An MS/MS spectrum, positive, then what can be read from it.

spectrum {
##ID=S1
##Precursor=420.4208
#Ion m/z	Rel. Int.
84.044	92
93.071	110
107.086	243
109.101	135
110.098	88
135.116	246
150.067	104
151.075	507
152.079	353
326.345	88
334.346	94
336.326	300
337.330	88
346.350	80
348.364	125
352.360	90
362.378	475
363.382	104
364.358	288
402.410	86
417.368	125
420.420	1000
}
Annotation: Losses from the precursor: H2O to 402.410, C4H8 to 364.358. Fragments with one fitting formula: 135.116 C10H15+, 109.101 C8H13+, 107.086 C8H11+. Observed at 10.9 min.

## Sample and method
Source given for the study: food metagenome
Instrument: maXis
This injection: method: dilution 1x; material: lemon balm
Project: GFOP - subsets - Qemistree
Repository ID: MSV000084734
